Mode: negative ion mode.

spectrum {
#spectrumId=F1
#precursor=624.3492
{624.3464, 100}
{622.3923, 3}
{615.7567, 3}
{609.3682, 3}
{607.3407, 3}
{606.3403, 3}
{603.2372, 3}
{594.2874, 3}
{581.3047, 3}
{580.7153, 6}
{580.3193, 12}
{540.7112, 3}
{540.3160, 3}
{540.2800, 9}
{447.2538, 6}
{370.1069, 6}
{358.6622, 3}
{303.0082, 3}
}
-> Precursor loses H2O to 606.3403. Eluted at 6.5 min.

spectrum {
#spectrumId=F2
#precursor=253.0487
{192.0316, 6}
{191.0535, 6}
{154.0598, 4}
{137.0355, 4} C6H5N2O2-
{136.0520, 4}
{124.0060, 100} C2H6NO3S- taurine
{106.9796, 4} C2H3O3S-
{93.0481, 6} C2H9N2S-
{87.0094, 4} C3H3O3-
{80.9632, 4}
{79.9587, 13}
}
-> [M-H]- of C7H14N2O6S, probably Glutaurine, NC(CCC(=O)NCCS(=O)(=O)O)C(=O)O. Class: Carboxylic acids and derivatives. Confidence 0.80. Eluted at 6.6 min.
Structure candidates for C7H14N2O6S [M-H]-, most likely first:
Glutaurine, NC(CCC(=O)NCCS(=O)(=O)O)C(=O)O (80%)
not listed (20%)

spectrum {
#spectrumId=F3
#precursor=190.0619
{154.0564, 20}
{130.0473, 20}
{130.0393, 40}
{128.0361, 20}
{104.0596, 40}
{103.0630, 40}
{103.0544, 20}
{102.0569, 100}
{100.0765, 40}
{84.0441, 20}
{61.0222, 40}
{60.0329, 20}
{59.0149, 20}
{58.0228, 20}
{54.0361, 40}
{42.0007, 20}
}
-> Precursor loses C2H4O2 to 130.0393. Low-mass fragments fit 59.0149 C2H3O2-, 54.0361 C3H4N-. The spectrum may be mixed. Eluted at 6.6 min.

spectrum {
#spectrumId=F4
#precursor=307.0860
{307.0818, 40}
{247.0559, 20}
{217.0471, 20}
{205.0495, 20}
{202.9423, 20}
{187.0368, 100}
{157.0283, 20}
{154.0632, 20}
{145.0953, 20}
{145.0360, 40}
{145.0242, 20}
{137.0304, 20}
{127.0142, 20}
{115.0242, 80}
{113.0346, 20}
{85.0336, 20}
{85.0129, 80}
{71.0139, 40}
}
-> Low-mass fragments fit 113.0346 C4H5N2O2-, 71.0139 C3H3O2-. Eluted at 6.6 min.

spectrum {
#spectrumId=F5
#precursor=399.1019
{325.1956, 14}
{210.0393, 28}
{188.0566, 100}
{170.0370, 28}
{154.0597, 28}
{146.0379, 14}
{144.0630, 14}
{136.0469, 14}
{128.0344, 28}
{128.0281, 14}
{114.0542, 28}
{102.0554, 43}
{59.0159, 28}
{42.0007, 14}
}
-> Low-mass fragments fit 102.0554 C4H8NO2-. Candidate ion formulas, none certain: C18H18F3N2O3S- (score 0.16, explains 82%). The spectrum may be mixed. Eluted at 6.6 min.

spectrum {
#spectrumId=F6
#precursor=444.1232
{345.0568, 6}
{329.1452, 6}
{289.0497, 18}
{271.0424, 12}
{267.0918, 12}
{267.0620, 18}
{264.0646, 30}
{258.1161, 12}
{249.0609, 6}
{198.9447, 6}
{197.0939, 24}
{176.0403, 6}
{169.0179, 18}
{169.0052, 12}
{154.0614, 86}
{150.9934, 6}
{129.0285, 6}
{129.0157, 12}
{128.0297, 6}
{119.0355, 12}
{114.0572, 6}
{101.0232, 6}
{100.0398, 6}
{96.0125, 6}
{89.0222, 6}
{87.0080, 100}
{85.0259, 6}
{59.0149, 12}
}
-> Low-mass fragments fit 114.0572 C5H8NO2-, 87.0080 C3H3O3-, 59.0149 C2H3O2-. Eluted at 6.6 min.

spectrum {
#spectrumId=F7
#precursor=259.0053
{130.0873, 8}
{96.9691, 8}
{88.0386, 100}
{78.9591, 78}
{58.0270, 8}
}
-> Likely inorganic or metal-containing ion. This scan alone may not settle the call. Confidence 0.78. Eluted at 6.6 min.

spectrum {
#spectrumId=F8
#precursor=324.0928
{186.0446, 13}
{169.0344, 8} C4H9O7-
{168.0275, 29}
{155.0660, 5}
{146.0464, 100} C5H8NO4-
{142.0530, 5}
{129.0381, 5}
{128.0313, 25}
{116.0361, 85} C4H6NO3-
{114.0543, 24}
{102.0569, 24} C4H8NO2-
{96.9718, 5}
{89.0249, 5} C3H5O3-
{88.0386, 5}
{87.0434, 5}
{87.0106, 55}
{59.0116, 5}
{56.0480, 5}
}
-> Best ion formula, uncertain: C11H18NO10-. Confidence 0.64. Eluted at 6.6 min.
Structure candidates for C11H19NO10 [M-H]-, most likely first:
O=C(O)CCC(NCC(O)C(O)C(O)C(O)C(=O)O)C(=O)O (19%)
N-Glycolylneuraminic acid, O=C(CO)NC1C(O)CC(O)(C(=O)O)OC1C(O)C(O)CO (10%)
O=C(O)CCC(NC(=O)C(O)C(O)C(O)C(O)CO)C(=O)O (4%)
not listed (67%)

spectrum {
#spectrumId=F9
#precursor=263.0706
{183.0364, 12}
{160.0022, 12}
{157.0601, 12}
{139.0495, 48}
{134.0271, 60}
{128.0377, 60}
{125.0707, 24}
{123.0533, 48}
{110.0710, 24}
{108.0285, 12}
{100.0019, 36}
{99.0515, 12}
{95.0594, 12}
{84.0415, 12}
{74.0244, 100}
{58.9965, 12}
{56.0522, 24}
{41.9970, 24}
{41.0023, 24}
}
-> Precursor loses C5H7NO3 to 134.0271. Low-mass fragments fit 74.0244 C2H4NO2-, 41.0023 C2HO-. Often a marker: 74.0244 (glycinate); isomers are possible. Candidate ion formulas, none certain: C9H15N2O5S- (score 0.13, explains 57%). Eluted at 6.6 min.

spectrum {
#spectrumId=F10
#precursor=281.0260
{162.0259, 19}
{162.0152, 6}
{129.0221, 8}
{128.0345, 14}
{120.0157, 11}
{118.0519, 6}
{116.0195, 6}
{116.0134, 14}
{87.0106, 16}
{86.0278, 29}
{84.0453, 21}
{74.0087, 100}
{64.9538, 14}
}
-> Best ion formula, uncertain: C8H13N2O5S2-. This scan alone may not settle the call. Eluted at 6.6 min.

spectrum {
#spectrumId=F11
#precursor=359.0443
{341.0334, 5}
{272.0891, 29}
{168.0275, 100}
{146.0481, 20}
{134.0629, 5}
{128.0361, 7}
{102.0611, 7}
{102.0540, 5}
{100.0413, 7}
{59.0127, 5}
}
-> Low-mass fragments fit 100.0413 C4H6NO2-, 59.0127 C2H3O2-. Eluted at 6.6 min.

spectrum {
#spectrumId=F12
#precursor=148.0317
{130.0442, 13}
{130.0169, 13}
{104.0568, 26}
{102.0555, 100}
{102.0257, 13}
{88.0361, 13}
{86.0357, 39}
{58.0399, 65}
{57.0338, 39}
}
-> Low-mass fragments fit 102.0555 C4H8NO2-. The spectrum may be mixed. Eluted at 6.7 min.

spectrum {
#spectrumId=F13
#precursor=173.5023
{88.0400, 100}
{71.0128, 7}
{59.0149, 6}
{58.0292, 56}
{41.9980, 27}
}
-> Unassigned. The spectrum may be mixed. Eluted at 6.7 min.

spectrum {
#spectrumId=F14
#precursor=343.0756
{196.0245, 4} C8H6NO5-
{174.0383, 100} C4H9NNaO5-
{156.0300, 13} C6H6NO4-
{132.0290, 4}
{130.0506, 36} C5H8NO3-
{115.0500, 20}
{115.0032, 16} C4H3O4-
{114.0199, 22} C4H4NO3-
{101.0714, 5} C4H9N2O-
{88.0400, 57} C3H6NO2-
{73.0388, 12}
{71.0140, 5} C3H3O2-
{59.0160, 6}
{58.0292, 4} C2H4NO-
}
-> Ion C11H16N2NaO9-, likely [M-H+HCOONa]- of C10H16N2O7; structure open. Class: Carboxylic acids and derivatives. Another ion of the same compound would help confirm this. Confidence 0.86. Eluted at 6.7 min.

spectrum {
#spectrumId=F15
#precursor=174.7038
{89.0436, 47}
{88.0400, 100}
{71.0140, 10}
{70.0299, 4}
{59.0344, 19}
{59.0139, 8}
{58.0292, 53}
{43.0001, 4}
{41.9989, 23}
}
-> Unknown. Eluted at 6.7 min.

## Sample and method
Species: Homo sapiens
Instrument: ABI Sciex 6600 TripleTOF
Strain: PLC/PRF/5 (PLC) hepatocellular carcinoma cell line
Genotype: wild type
Material: Cultured cells
Sample: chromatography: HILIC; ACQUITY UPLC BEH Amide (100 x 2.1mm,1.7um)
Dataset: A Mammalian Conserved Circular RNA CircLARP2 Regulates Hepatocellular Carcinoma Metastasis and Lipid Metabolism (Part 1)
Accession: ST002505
